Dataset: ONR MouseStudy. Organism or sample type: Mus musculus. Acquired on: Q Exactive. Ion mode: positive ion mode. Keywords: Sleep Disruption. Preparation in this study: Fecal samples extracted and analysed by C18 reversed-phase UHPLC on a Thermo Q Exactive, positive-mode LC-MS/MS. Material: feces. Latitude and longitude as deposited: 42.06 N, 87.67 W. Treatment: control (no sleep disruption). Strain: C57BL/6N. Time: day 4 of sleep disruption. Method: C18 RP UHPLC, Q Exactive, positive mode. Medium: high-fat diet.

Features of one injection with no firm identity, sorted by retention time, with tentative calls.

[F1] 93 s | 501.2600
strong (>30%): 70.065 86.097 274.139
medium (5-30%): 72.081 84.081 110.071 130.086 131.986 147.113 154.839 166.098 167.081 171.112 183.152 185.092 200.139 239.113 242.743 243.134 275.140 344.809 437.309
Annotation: Low-mass fragments fit 86.097 C5H12N+, 84.081 C5H10N+, 72.081 C4H10N+, 70.065 C4H8N+. Formula: undetermined. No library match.

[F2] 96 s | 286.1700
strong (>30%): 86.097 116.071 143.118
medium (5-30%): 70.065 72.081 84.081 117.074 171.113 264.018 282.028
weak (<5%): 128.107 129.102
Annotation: Low-mass fragments fit 86.097 C5H12N+, 84.081 C5H10N+, 72.081 C4H10N+, 70.065 C4H8N+. Formula: undetermined. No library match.

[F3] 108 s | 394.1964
strong (>30%): 86.097 [C5H12N+] 120.081 [C8H10N+] 233.165 [C14H21N2O+]
medium (5-30%): 70.066 [C4H8N+] 72.081 [C4H10N+] 84.081 [C5H10N+] 87.100 110.072 [C5H8N3+] 114.092 [C6H12NO+] 121.084 129.102 [C6H13N2O+] 234.168 261.160 [C15H21N2O2+] 281.113 [C13H17N2O5+]
weak (<5%): 84.045 [C4H6NO+] 116.071 [C5H10NO2+]
Annotation: [M+H]+ of C19H27N3O6; a weak lead is Ile-Phe-Asp, CCC(C)C(N)C(=O)NC(Cc1ccccc1)C(=O)NC(CC(=O)O)C(=O)O or something close to it. Likely class: Carboxylic acids and derivatives. (p = 0.50).
Structure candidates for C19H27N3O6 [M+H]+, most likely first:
- Ile-Phe-Asp, CCC(C)C(N)C(=O)NC(Cc1ccccc1)C(=O)NC(CC(=O)O)C(=O)O, p=50%
- Leu-Phe-Asp, CC(C)CC(N)C(=O)NC(Cc1ccccc1)C(=O)NC(CC(=O)O)C(=O)O, p=9%
- not listed, p=41%
